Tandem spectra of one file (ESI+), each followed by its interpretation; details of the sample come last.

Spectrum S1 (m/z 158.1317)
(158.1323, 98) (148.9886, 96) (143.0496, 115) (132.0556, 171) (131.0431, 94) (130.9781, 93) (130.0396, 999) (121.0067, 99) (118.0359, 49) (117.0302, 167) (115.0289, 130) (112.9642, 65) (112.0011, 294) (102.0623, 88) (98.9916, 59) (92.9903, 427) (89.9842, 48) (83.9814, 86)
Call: No confident formula. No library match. It comes off at 243 s.

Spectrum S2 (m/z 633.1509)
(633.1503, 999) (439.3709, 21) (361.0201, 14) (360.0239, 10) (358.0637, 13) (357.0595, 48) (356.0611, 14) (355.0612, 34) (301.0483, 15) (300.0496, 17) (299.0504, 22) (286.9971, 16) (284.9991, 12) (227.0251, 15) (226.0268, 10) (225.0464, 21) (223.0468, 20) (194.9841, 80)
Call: No confident formula. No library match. It comes off at 394 s.

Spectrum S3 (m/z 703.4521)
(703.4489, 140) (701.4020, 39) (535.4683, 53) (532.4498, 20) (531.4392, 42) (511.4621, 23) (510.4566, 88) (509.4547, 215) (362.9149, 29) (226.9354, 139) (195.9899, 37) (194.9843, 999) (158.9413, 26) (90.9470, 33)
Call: Ranked ion formulas (unconfirmed): C35H69NaO10P+, score 0.09. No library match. It comes off at 554 s.

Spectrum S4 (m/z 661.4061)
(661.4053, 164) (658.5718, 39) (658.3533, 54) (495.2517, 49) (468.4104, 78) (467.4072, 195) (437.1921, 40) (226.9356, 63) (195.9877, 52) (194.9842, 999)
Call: Ranked ion formulas (unconfirmed): C32H63NaO10P+, score 0.59. The first would be C32H63O10P as [M+Na]+. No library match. It comes off at 487 s.

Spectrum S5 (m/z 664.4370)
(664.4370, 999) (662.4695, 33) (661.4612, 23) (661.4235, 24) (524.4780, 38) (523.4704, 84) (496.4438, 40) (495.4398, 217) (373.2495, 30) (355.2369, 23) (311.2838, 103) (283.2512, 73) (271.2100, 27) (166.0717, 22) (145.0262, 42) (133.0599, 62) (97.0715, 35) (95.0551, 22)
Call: Ion formula probably C44H58NO4+. The call may need more than this one scan. It comes off at 399 s.

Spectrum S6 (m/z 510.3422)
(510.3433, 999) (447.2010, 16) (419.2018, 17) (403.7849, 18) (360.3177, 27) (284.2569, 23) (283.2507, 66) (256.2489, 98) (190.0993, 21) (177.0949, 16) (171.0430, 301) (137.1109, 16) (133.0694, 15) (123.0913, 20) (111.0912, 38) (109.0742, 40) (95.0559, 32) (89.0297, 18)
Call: Low-mass fragments fit 123.0913 C7H11N2+, 111.0912 C6H11N2+. No confident formula. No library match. It comes off at 406 s.

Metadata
Study organism: Skin microbe isolates
MS platform: impact HD
Material: culture extract of skin isolate
Setting: human skin isolate
Extract: SPE HLB, 100% MeOH elution
Medium: TSB
Dataset: Human Skin Microbiome Isolates
